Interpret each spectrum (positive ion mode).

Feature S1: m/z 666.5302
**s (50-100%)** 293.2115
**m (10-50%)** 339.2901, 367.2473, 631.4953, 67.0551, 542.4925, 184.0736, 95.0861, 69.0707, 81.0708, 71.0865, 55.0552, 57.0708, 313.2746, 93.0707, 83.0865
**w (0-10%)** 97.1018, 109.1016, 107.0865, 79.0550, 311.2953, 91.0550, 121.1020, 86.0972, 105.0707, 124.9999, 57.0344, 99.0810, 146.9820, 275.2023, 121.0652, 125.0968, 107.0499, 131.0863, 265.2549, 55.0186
Best ion formula, uncertain: C39H72NO7+. Confidence 0.71. RT = 227 s.
Annotated peaks: m/z 55.0552 C4H7+; m/z 57.0344 C3H5O+; m/z 57.0708 C4H9+; m/z 67.0551 C5H7+; m/z 69.0707 C5H9+; m/z 71.0865 C5H11+; m/z 79.0550 C6H7+; m/z 81.0708 C6H9+; m/z 83.0865 C6H11+; m/z 91.0550 C7H7+; m/z 93.0707 C7H9+; m/z 95.0861 C7H11+; m/z 97.1018 C7H13+; m/z 99.0810 C6H11O+; m/z 105.0707 C8H9+; m/z 107.0865 C8H11+; m/z 109.1016 C8H13+; m/z 121.0652 C8H9O+; m/z 121.1020 C9H13+; m/z 184.0736 C9H12O4+•; m/z 275.2023 C18H27O2+; m/z 293.2115 C18H29O3+; m/z 311.2953 C20H39O2+; m/z 313.2746 C19H37O3+; m/z 339.2901 C21H39O3+; m/z 631.4953 C39H67O6+ loss of H2O + NH3

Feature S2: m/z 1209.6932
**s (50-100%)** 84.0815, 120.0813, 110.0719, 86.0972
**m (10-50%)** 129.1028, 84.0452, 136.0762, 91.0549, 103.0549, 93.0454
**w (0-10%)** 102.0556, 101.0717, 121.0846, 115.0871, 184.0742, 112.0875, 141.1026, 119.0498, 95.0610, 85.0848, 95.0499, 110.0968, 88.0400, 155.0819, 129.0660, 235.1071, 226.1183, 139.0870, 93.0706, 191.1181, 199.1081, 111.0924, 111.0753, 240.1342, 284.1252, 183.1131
Low-mass fragments fit 120.0813 C8H10N+, 115.0871 C5H11N2O+, 112.0875 C5H10N3+, 110.0719 C5H8N3+, 103.0549 C8H7+, 102.0556 C4H8NO2+, 101.0717 C4H9N2O+, 95.0610 C5H7N2+, 93.0454 C5H5N2+, 91.0549 C7H7+, 86.0972 C5H12N+, 84.0815 C5H10N+, 84.0452 C4H6NO+. Often a marker: 120.0813 (phenylalanine immonium), 110.0719 (histidine immonium), 91.0549 (benzyl or tropylium); isomers are possible. RT = 150 s

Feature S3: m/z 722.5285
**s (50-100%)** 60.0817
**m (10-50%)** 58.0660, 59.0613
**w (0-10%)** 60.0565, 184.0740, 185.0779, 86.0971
Low-mass fragments fit 60.0817 C3H10N+, 59.0613 C2H7N2+, 58.0660 C3H8N+. RT = 305 s

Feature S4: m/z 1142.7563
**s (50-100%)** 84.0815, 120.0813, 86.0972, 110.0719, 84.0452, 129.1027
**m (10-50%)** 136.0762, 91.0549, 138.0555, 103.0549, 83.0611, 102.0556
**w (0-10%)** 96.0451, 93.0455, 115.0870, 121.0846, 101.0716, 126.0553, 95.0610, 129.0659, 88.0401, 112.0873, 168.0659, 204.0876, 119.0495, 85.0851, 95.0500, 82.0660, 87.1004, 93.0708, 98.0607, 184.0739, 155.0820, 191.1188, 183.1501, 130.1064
Low-mass fragments fit 129.0659 C5H9N2O2+, 120.0813 C8H10N+, 115.0870 C5H11N2O+, 112.0873 C5H10N3+, 110.0719 C5H8N3+, 103.0549 C8H7+, 102.0556 C4H8NO2+, 101.0716 C4H9N2O+, 96.0451 C5H6NO+, 95.0610 C5H7N2+, 93.0455 C5H5N2+, 91.0549 C7H7+, 88.0401 C3H6NO2+, 86.0972 C5H12N+, 84.0815 C5H10N+, 84.0452 C4H6NO+, 83.0611 C4H7N2+. Often a marker: 120.0813 (phenylalanine immonium), 110.0719 (histidine immonium), 91.0549 (benzyl or tropylium); isomers are possible. RT = 154 s

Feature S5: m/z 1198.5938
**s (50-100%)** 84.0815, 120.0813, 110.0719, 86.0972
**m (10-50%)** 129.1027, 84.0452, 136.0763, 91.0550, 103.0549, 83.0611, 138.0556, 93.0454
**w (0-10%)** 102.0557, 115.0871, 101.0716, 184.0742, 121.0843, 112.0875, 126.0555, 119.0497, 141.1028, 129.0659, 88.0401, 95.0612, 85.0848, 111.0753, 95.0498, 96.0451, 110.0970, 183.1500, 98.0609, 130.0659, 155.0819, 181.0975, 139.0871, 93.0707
Low-mass fragments fit 138.0556 C7H8NO2+, 129.0659 C5H9N2O2+, 120.0813 C8H10N+, 115.0871 C5H11N2O+, 112.0875 C5H10N3+, 110.0719 C5H8N3+, 103.0549 C8H7+, 102.0557 C4H8NO2+, 101.0716 C4H9N2O+, 93.0454 C5H5N2+, 91.0550 C7H7+, 86.0972 C5H12N+, 84.0815 C5H10N+, 84.0452 C4H6NO+, 83.0611 C4H7N2+. Often a marker: 120.0813 (phenylalanine immonium), 110.0719 (histidine immonium), 91.0550 (benzyl or tropylium); isomers are possible. RT = 155 s

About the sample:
Sample origin: Mus musculus
Instrument: Q Exactive Plus
Study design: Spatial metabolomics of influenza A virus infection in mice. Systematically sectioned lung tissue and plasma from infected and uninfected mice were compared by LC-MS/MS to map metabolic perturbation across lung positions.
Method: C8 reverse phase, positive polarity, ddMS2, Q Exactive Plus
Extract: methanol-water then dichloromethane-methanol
Latitude and longitude as deposited: 35.19 N, 97.44 W
Material: lung tissue
Treatment: influenza A virus infection
Health: influenza
Project: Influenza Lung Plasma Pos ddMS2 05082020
